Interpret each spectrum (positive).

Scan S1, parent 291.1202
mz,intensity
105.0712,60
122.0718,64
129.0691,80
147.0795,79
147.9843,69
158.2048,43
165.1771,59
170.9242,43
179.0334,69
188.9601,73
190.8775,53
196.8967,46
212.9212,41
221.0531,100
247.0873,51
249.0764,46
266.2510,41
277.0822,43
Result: Precursor loses C6H10O5 to 129.0691. Small ions: 105.0712 C8H9+. Eluted at 276 s. Collision energy 15.

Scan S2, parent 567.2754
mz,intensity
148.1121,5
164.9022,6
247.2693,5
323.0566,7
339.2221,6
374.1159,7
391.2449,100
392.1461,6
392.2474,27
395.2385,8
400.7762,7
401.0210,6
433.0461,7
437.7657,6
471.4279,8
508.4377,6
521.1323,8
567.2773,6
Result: Precursor loses C6H8O6 to 391.2449. Small ions: 148.1121 C10H14N+. Eluted at 277 s. Collision energy 15.

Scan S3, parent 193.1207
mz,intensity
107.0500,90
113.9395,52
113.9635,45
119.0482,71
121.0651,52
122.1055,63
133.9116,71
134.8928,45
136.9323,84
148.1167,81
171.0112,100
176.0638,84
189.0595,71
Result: Best ion formula, uncertain: C12H17O2+. A better scan would help confirm this. Some main peaks are unassigned, so the spectrum may be mixed. Eluted at 281 s. Collision energy 15.

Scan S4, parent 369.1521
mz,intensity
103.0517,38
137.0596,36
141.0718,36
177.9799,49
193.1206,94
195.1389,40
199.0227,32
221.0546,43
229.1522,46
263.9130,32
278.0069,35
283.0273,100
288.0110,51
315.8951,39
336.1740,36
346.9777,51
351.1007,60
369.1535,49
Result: Best ion formula, uncertain: C16H26NaO8+. A better scan would help confirm this. Some main peaks are unassigned, so the spectrum may be mixed. Eluted at 284 s. Collision energy 15.

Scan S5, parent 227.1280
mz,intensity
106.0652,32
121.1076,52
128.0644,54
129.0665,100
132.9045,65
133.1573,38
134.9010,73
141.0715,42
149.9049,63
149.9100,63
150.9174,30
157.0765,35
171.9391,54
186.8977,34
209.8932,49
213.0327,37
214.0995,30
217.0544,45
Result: Best ion formula, uncertain: C12H19O4+. A better scan would help confirm this. Some main peaks are unassigned, so the spectrum may be mixed. Eluted at 289 s. Collision energy 15.

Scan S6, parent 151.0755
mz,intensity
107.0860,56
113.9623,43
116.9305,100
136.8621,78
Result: Best ion formula, uncertain: C9H11O2+. Some main peaks are unassigned, so the spectrum may be mixed. Eluted at 297 s. Collision energy 15.

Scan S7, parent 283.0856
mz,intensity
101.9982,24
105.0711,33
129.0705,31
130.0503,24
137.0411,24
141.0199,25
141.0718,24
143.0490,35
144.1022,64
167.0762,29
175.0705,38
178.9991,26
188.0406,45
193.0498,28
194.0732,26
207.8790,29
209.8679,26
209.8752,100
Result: Small ions: 130.0503 C5H8NO3+, 129.0705 C10H9+, 105.0711 C8H9+. Eluted at 298 s. Collision energy 15.

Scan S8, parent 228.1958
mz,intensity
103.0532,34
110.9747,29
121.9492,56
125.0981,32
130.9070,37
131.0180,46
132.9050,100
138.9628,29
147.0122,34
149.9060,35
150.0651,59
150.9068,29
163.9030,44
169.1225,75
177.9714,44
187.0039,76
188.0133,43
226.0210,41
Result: Best ion formula, uncertain: C13H26NO2+. Some main peaks are unassigned, so the spectrum may be mixed. Eluted at 304 s. Collision energy 15.

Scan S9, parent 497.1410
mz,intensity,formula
121.9821,5,
151.0757,30,C9H11O2+
227.1183,5,
236.9390,6,
273.0491,8,
277.0580,6,C10H13O9+
278.0790,7,
285.0797,8,C9H17O10+
320.0581,5,
321.0612,18,
321.1082,100,C18H18NaO4+ loss of C6H8O6
322.1114,14,
322.1247,6,
353.9808,5,
360.9291,10,
442.3766,6,
457.3363,5,
479.1141,5,
Result: Best ion formula, uncertain: C24H26NaO10+. A better scan would help confirm this. Eluted at 309 s. Collision energy 15.

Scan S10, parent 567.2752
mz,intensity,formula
391.2453,100,C21H36NaO5+ loss of C6H8O6
392.2426,6,
392.2505,19,
567.2775,18,C27H44NaO11+ (precursor)
Result: C27H44NaO11+; most likely C27H44O11 as [M+Na]+. No structure assigned. Eluted at 310 s. Collision energy 15.

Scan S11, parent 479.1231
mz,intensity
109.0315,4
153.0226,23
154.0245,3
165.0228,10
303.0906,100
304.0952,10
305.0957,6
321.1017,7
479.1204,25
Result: Precursor loses C6H8O6 to 303.0906. Tentative formulas, best first: C20H23N4O8S+, score 0.10. Eluted at 313 s. Collision energy 15.

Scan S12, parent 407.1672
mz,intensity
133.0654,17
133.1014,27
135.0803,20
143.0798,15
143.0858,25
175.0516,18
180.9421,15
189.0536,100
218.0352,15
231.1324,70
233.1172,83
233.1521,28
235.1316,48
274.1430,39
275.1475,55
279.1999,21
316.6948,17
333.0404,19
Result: Small ions: 143.0858 C11H11+, 133.1014 C10H13+. Tentative formulas, best first: C16H27N2O10+, score 0.09. Eluted at 326 s. Collision energy 15.

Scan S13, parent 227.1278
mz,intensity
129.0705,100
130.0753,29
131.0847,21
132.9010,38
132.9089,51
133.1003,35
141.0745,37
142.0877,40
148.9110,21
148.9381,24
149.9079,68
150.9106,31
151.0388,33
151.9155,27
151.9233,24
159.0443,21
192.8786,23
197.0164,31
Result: No annotation. Eluted at 326 s. Collision energy 15.

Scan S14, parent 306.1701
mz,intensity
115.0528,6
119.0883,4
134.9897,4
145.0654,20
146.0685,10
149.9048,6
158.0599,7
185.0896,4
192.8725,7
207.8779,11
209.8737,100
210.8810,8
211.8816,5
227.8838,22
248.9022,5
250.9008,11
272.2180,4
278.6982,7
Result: Best ion formula, uncertain: C17H24NO4+. A better scan would help confirm this. Some main peaks are unassigned, so the spectrum may be mixed. Eluted at 329 s. Collision energy 15.

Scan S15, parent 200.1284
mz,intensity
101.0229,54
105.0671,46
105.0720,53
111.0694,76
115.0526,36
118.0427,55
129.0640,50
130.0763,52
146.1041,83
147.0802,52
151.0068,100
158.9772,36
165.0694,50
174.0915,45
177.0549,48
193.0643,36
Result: Best ion formula, uncertain: C10H18NO3+. A better scan would help confirm this. Some main peaks are unassigned, so the spectrum may be mixed. Eluted at 341 s. Collision energy 15.

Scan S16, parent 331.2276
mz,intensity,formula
105.0712,24,C8H9+
119.0873,18,
133.1017,16,C10H13+ loss of C11H18O3
143.0866,42,C11H11+ loss of C10H20O3
145.0663,25,C10H9O+ loss of C11H22O2
161.0977,62,
169.1018,17,C13H13+ loss of C8H18O3
173.1334,16,C13H17+ loss of C8H14O3
175.1129,25,C12H15O+ loss of C9H16O2
185.1307,18,
189.1252,33,
213.1273,42,C15H17O+ loss of C6H14O2
225.9690,34,
253.1955,98,C19H25+ loss of C2H6O3
271.2045,63,C19H27O+ loss of C2H4O2
295.2036,18,C21H27O+ loss of 2 H2O
313.2174,17,C21H29O2+ loss of H2O
331.2271,100,C21H31O3+ (precursor)
Result: Best ion formula, uncertain: C21H31O3+. Eluted at 341 s. Collision energy 15.

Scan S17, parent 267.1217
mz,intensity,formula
105.0697,27,C8H9+ loss of C6H10O5
121.0653,27,C8H9O+ loss of C6H10O4
129.0682,21,
137.0615,18,
142.0783,23,
143.0849,27,C11H11+ loss of C3H8O5
149.0935,27,
149.0977,39,
151.0403,32,C8H7O3+ loss of C6H12O2
153.0564,26,
157.1018,24,C12H13+ loss of C2H6O5
161.0969,39,C11H13O+ loss of C3H6O4
165.0555,100,C9H9O3+ loss of C5H10O2
175.0744,19,C11H11O2+ loss of C3H8O3
175.1136,19,
185.0958,22,C13H13O+ loss of CH6O4
189.0920,32,C12H13O2+ loss of C2H6O3
203.1080,62,C13H15O2+ loss of CH2O2 + H2O
Result: Best ion formula, uncertain: C14H19O5+. A better scan would help confirm this. Eluted at 346 s. Collision energy 15.

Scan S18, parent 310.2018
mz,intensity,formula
105.0703,100,C8H9+
117.0703,33,C9H9+ loss of C8H19NO4
119.0876,33,
121.1021,36,C9H13+ loss of C8H15NO4
129.0709,41,C10H9+ loss of C7H19NO4
131.0865,56,C10H11+ loss of C7H17NO4
143.0845,50,C11H11+ loss of C6H17NO4
145.1018,36,C11H13+ loss of C6H15NO4
147.0806,38,C10H11O+ loss of C7H17NO3
155.0848,38,C12H11+ loss of C5H17NO4
157.1021,80,C12H13+ loss of C5H15NO4
167.1056,44,C10H15O2+ loss of C7H13NO2
171.1175,46,
179.0863,46,C14H11+ loss of C3H17NO4
195.1192,38,
209.8738,76,
253.1960,34,
295.2083,58,
Result: Best ion formula, uncertain: C17H28NO4+. Eluted at 350 s. Collision energy 15.

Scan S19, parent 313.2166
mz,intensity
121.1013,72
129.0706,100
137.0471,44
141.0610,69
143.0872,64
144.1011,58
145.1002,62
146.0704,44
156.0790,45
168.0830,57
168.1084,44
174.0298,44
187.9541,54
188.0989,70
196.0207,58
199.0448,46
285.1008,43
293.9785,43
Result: Best ion formula, uncertain: C21H29O2+. Some main peaks are unassigned, so the spectrum may be mixed. Eluted at 354 s. Collision energy 15.

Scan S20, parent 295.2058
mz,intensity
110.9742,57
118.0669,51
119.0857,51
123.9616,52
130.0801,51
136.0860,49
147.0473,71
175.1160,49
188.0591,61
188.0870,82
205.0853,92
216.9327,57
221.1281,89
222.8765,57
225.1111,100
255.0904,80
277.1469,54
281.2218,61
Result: Best ion formula, uncertain: C21H27O+. Another ion of the same compound would help confirm this. Some main peaks are unassigned, so the spectrum may be mixed. Eluted at 355 s. Collision energy 15.

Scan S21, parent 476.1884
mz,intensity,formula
104.9923,4,
300.1571,100,C16H23NNaO3+ loss of C6H8O6
301.1384,12,
301.1467,10,
301.1615,17,
301.1744,4,
302.1463,6,C10H24NO9+ loss of C12H7Na
302.1608,3,
303.1579,4,
476.1870,4,C22H31NNaO9+ (precursor)
Result: C22H31NNaO9+; most likely C22H31NO9 as [M+Na]+. No structure assigned. Another ion of the same compound would help confirm this. Eluted at 358 s. Collision energy 15.

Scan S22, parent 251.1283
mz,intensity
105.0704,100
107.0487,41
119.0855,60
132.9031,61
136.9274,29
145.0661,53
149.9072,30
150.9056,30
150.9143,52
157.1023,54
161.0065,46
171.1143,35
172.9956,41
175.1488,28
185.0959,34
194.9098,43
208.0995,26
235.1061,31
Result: Best ion formula, uncertain: C14H19O4+. Some main peaks are unassigned, so the spectrum may be mixed. Eluted at 361 s. Collision energy 15.

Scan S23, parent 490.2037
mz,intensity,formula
314.1723,100,C17H25NNaO3+ loss of C6H8O6
315.1770,18,
490.1977,8,
490.2065,10,C23H33NNaO9+ (precursor)
Result: C23H33NNaO9+; most likely C23H33NO9 as [M+Na]+. No structure assigned. Another ion of the same compound would help confirm this. Eluted at 362 s. Collision energy 15.

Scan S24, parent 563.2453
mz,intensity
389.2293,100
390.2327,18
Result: Best ion formula, uncertain: C27H40NaO11+. Eluted at 367 s. Collision energy 15.
Ranked candidates for C27H40O11 [M+Na]+: Tetrahydroaldosterone-3-glucuronide, CC12CCC(OC3OC(C(=O)O)C(O)C(O)C3O)CC1CCC1C2C2CC3(C(O)O2)C(C(=O)CO)CCC13 (0.04); CC12CCC(O)CC1CCC1C2C(=O)CC2(C)C1CCC2(O)C(=O)COC1OC(C(=O)O)C(O)C(O)C1O (0.03); CC12CCC(OC3OC(C(=O)O)C(O)C(O)C3O)CC1CCC1C2C(=O)CC2(C)C1CCC2(O)C(=O)CO (0.03); none of these (0.90)

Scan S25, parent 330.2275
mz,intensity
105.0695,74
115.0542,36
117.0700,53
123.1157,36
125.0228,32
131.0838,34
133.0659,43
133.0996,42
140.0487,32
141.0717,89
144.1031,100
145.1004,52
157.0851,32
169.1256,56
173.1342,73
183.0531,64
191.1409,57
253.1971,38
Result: Small ions: 144.1031 C7H14NO2+, 117.0700 C9H9+, 115.0542 C9H7+. Eluted at 370 s. Collision energy 15.

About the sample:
Instrument: Waters SYNAPT G2-S
